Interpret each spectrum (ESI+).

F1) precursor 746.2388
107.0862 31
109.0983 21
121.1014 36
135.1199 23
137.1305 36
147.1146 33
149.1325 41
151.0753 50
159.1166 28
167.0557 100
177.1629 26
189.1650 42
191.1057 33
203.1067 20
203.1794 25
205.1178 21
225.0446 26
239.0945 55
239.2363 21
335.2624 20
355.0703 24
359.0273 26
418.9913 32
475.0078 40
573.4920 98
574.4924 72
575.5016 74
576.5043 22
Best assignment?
By mass alone: 159.1166 C12H15+, 149.1325 C11H17+, 121.1014 C9H13+, 107.0862 C8H11+. Formula: undetermined. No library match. Observed at 9.0 min.

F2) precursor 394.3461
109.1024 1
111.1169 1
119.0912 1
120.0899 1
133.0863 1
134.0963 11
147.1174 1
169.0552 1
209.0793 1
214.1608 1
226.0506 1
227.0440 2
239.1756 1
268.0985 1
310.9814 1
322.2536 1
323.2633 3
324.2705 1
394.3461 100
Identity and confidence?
Likely DODPA, CC(C)(C)CC(C)(C)c1ccc(Nc2ccc(C(C)(C)CC(C)(C)C)cc2)cc1 (C28H43N, [M+H]+). Likely class: Benzene and substituted derivatives. Observed at 9.0 min.
Ranked candidates for C28H43N [M+H]+: DODPA, CC(C)(C)CC(C)(C)c1ccc(Nc2ccc(C(C)(C)CC(C)(C)C)cc2)cc1 (0.81); CCC(C)CC(C)(C)c1ccc(Nc2ccc(C(C)(C)CC(C)(C)C)cc2)cc1 (0.04); other (0.15)
Peaks: m/z 394.3461 precursor; m/z 322.2536 C23H32N+; m/z 147.1174 C11H15+; m/z 134.0963 C9H12N+; m/z 111.1169 C8H15+

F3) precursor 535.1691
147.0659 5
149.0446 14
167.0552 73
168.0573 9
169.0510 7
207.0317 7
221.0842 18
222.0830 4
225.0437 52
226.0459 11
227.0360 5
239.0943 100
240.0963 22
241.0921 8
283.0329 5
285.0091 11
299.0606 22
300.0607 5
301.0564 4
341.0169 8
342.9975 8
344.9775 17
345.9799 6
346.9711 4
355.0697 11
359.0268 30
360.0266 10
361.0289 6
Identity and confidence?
Reads as siloxane background ion. Observed at 9.0 min.

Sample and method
Instrument: maXis
This injection: run type: blank; method: C18 reversed phase LC, maXis Q-TOF, ESI positive
Study: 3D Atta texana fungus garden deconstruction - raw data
Keywords: Atta texana, Fungus-growing Atta texana
